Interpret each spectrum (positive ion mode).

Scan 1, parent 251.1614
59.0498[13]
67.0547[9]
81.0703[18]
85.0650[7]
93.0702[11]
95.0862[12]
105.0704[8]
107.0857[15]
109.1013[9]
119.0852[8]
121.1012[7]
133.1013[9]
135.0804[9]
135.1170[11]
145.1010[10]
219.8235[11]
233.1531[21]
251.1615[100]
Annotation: Low-mass fragments fit 109.1013 C8H13+, 95.0862 C7H11+, 85.0650 C5H9O+, 81.0703 C6H9+, 67.0547 C5H7+. Observed at 7.9 min.

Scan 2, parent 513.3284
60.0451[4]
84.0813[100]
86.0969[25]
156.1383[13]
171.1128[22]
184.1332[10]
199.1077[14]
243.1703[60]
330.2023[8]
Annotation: Low-mass fragments fit 171.1128 C8H15N2O2+, 156.1383 C9H18NO+, 86.0969 C5H12N+, 84.0813 C5H10N+. Often a marker: 86.0969 (leucine or isoleucine immonium), 84.0813 (lysine or pipecolate immonium); isomers are possible. Ranked ion formulas (unconfirmed): C25H45N4O7+ (score 0.31, explains 89%). Observed at 7.9 min.

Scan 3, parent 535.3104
86.0967[2]
128.0320[10] C3H7NNaO3+
152.0682[3]
221.0903[2]
239.0995[3]
265.1527[11] C12H22N2NaO3+
281.1472[8]
293.1470[7]
311.1576[31]
374.2026[2]
392.2162[19] C18H31N3NaO5+
404.2145[5]
421.2421[3]
422.1599[2]
422.2258[77]
505.2972[4]
517.3013[4] C25H42N4NaO6+ (H2O lost)
535.3105[100] C25H44N4NaO7+ precursor
Annotation: Tentative composition C25H44N4NaO7+. (p = 0.51). Observed at 7.9 min.

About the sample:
Species: Nostoc punctiforme PCC 73102
Mass spectrometer: Q Exactive HF
Run details: material: culture supernatant (SPE); method: C18 reverse phase, positive ESI, Q Exactive HF; extract: solid-phase extraction of supernatant
Study: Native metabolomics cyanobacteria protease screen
